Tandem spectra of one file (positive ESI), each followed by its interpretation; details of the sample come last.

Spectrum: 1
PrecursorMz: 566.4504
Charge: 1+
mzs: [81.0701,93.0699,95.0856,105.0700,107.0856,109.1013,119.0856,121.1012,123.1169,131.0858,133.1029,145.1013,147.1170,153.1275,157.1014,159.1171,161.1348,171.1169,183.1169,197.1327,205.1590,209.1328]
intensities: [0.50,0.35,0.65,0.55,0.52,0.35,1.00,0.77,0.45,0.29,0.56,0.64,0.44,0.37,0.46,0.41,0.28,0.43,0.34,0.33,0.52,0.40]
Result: Low-mass fragments fit 171.1169 C13H15+, 159.1171 C12H15+, 157.1014 C12H13+, 153.1275 C10H17O+, 147.1170 C11H15+, 145.1013 C11H13+, 131.0858 C10H11+, 123.1169 C9H15+, 119.0856 C9H11+, 109.1013 C8H13+, 107.0856 C8H11+, 105.0700 C8H9+, 95.0856 C7H11+, 93.0699 C7H9+, 81.0701 C6H9+. Observed at 414 s.

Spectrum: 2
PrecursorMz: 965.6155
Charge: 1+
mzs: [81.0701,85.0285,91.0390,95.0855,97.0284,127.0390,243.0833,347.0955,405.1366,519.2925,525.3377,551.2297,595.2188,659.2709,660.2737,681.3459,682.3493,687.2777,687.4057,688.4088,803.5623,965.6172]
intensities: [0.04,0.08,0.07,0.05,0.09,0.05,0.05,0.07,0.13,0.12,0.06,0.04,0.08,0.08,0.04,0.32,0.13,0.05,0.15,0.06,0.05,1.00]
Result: Precursor loses C6H10O5 to 803.5623. Low-mass fragments fit 127.0390 C6H7O3+, 95.0855 C7H11+, 91.0390 C3H7O3+, 85.0285 C4H5O2+, 81.0701 C6H9+. Observed at 417 s.

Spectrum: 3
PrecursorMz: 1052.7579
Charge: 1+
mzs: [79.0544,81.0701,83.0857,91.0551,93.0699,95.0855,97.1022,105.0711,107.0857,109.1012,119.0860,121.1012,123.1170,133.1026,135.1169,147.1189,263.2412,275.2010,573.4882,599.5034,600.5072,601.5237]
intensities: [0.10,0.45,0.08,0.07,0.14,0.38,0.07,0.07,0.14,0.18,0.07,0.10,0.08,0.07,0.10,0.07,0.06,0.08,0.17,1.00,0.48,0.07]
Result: Low-mass fragments fit 135.1169 C10H15+, 123.1170 C9H15+, 119.0860 C9H11+, 109.1012 C8H13+, 107.0857 C8H11+, 95.0855 C7H11+, 93.0699 C7H9+, 91.0551 C7H7+, 83.0857 C6H11+, 81.0701 C6H9+, 79.0544 C6H7+. Observed at 417 s.

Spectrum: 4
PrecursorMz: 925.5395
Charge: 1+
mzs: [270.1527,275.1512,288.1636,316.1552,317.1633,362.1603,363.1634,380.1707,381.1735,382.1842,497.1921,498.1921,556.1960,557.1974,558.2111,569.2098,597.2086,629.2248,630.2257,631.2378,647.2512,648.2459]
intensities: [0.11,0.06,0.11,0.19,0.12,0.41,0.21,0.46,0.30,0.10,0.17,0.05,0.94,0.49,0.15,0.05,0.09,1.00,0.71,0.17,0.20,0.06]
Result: Tentative composition C55H74N4NaO7+. This ion alone may not settle the call. Confidence 0.69. Observed at 417 s.
Assigned peaks: 288.1636 C20H20N2+•; 316.1552 C18H22NO4+; 317.1633 C19H22N2NaO+; 362.1603 C19H24NO6+; 363.1634 C15H24N4NaO5+; 380.1707 C19H26NO7+; 381.1735 C15H26N4NaO6+; 382.1842 C17H29NNaO7+; 557.1974 C36H29O6+; 597.2086 C34H30N4NaO5+; 629.2248 C36H34N2NaO7+

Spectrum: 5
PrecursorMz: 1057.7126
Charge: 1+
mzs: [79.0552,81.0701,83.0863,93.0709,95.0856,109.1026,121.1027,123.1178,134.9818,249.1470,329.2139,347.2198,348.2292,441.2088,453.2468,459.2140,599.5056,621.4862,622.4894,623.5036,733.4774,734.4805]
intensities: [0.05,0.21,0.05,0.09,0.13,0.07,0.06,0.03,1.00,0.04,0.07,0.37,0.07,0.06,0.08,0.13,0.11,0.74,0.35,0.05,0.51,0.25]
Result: Low-mass fragments fit 95.0856 C7H11+, 83.0863 C6H11+, 81.0701 C6H9+. Observed at 419 s.

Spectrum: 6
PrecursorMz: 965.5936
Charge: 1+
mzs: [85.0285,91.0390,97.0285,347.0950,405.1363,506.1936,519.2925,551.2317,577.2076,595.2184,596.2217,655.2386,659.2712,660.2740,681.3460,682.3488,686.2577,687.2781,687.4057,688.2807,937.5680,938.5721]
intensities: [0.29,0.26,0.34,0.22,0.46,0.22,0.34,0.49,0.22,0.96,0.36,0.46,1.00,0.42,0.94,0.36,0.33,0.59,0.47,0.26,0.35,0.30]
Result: Low-mass fragments fit 97.0285 C5H5O2+, 91.0390 C3H7O3+, 85.0285 C4H5O2+. Observed at 419 s.

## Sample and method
Organism: Zea mays
Instrument: Q-Exactive
Preparation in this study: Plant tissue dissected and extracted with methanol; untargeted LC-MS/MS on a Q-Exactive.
Treatment: untreated control
Material: corn plant tissue
Extract: methanol
Data set: Corn-Bacillus Interaction V
Keywords: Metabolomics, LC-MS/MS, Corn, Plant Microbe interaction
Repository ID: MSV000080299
